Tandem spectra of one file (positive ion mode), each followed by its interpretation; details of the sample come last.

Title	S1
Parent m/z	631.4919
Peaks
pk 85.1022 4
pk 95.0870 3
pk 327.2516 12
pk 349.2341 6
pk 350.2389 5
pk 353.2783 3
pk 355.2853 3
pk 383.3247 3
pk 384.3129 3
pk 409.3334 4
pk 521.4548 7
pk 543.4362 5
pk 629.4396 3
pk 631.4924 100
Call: Ion formula C37H68NaO6+; adduct and structure open. A better scan would help confirm this. RT = 756 s

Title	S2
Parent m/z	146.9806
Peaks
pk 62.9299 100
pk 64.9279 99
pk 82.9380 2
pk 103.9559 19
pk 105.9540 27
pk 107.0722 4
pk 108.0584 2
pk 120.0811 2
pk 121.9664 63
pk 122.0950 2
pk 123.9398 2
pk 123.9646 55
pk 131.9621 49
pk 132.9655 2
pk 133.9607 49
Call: Reads as inorganic or metal-containing ion. RT = 789 s

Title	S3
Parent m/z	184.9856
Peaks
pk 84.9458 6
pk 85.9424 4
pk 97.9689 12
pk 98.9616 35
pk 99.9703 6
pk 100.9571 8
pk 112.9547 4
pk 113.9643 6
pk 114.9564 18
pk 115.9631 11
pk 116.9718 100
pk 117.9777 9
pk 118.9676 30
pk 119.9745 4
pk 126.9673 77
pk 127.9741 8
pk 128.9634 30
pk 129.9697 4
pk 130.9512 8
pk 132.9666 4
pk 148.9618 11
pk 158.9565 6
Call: Reads as inorganic or metal-containing ion. RT = 794 s

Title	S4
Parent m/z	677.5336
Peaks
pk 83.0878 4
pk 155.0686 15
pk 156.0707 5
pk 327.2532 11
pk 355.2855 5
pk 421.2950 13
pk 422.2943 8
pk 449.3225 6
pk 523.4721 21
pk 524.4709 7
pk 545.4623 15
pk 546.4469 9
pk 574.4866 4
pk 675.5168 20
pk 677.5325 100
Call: Best ion formula, uncertain: C39H74NaO7+. RT = 764 s

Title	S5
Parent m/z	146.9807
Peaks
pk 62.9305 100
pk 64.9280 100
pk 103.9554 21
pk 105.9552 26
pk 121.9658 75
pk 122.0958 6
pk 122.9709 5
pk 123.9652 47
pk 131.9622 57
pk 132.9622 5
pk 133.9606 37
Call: Reads as inorganic or metal-containing ion. RT = 787 s

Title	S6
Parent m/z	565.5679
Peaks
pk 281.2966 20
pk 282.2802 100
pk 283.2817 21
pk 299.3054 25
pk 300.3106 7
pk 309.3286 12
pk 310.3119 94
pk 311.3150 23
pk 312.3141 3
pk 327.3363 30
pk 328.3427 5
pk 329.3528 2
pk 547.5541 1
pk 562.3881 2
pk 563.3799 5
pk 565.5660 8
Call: C36H73N2O2+; most likely C36H72N2O2 as [M+H]+. No structure assigned. RT = 783 s

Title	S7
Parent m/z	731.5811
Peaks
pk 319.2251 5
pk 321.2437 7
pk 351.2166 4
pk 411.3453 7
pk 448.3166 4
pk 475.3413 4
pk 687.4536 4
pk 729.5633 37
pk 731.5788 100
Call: Formula candidates: C43H80NaO7+ (score 0.08, explains 91%). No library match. RT = 756 s

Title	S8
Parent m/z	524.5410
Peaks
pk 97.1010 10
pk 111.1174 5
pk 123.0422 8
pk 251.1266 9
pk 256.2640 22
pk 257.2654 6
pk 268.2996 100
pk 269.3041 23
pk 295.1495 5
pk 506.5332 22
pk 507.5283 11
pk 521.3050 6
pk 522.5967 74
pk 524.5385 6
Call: C34H70NO2+; most likely C34H69NO2 as [M+H]+. No structure assigned. RT = 741 s

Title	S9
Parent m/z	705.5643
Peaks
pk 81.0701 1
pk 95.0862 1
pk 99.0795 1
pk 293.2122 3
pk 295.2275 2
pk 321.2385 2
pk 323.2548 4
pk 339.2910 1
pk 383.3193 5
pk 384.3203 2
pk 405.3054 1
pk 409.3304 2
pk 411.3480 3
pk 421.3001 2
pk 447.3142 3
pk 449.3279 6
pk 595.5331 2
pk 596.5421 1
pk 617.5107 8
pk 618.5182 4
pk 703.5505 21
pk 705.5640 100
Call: Best ion formula, uncertain: C41H78NaO7+. A better scan would help confirm this. RT = 746 s

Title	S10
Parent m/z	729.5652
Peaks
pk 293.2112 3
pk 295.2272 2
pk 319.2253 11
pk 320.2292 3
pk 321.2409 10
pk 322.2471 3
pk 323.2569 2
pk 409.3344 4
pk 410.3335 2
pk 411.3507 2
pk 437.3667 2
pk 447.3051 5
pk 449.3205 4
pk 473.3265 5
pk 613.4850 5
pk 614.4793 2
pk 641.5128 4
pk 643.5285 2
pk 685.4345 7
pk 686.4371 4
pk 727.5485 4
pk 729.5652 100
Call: Best ion formula, uncertain: C43H78NaO7+. RT = 740 s

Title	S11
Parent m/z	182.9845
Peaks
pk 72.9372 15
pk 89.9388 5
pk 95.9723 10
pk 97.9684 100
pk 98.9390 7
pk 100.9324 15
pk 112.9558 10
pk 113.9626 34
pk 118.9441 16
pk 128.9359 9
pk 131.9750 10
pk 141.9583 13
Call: Reads as inorganic or metal-containing ion. RT = 835 s

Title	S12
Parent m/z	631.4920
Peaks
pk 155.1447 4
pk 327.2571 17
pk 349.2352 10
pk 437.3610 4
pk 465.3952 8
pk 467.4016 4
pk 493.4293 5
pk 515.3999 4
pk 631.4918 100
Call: Ion formula C37H68NaO6+; adduct and structure open. A better scan would help confirm this. RT = 748 s

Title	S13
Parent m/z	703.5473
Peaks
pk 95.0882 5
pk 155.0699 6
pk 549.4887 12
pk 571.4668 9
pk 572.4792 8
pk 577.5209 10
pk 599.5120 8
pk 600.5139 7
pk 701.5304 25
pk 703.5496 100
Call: Formula candidates: C38H75N2O9+ (score 0.27, explains 73%). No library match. RT = 765 s

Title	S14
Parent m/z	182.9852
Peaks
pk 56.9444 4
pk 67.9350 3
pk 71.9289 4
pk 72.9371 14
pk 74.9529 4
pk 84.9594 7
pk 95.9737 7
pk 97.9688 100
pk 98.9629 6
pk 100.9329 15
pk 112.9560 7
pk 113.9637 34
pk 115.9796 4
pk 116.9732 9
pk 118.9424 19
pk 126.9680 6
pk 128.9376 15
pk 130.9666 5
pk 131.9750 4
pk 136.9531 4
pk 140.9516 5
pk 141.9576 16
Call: Reads as inorganic or metal-containing ion. RT = 806 s

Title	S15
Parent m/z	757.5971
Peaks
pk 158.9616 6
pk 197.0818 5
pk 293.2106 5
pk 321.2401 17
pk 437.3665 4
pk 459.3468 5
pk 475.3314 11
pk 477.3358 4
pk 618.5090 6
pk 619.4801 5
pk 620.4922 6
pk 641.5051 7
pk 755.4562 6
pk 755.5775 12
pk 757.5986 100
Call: Best ion formula, uncertain: C45H82NaO7+. RT = 774 s

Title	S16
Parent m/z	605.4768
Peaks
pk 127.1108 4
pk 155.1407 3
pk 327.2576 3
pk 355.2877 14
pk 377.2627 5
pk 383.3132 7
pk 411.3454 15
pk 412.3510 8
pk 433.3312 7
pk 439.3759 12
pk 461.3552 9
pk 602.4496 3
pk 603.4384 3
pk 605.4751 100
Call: Ion formula C35H66NaO6+; adduct and structure open. A better scan would help confirm this. RT = 743 s

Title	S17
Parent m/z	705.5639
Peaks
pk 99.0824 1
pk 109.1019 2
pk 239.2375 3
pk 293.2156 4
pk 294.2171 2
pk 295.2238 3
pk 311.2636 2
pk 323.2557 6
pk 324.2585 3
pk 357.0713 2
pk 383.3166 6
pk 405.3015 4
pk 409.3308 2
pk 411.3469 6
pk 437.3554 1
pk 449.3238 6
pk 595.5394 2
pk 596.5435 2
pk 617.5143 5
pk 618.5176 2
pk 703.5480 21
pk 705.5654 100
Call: Best ion formula, uncertain: C41H78NaO7+. Likely class: Glycerolipids. A better scan would help confirm this. RT = 748 s.
Assigned peaks: 705.5654 = C41H78NaO7+ (precursor) | 449.3238 = C25H46NaO5+ | 411.3469 = C25H47O4+ | 409.3308 = C25H45O4+ | 383.3166 = C23H43O4+ | 323.2557 = C18H36NaO3+ | 295.2238 = C16H32NaO3+ | 239.2375 = C16H31O+ | 109.1019 = C8H13+

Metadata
Source given for the study: food metagenome
MS platform: maXis
Study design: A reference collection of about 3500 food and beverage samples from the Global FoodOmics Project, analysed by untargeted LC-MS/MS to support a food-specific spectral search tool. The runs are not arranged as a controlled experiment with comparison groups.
Run details: material: food and beverage; method: C18 RP-UHPLC, Bruker maXis Impact Q-TOF, positive mode LC-MS/MS; extract: ethanol
Study: Global Foodomics dataset 3500
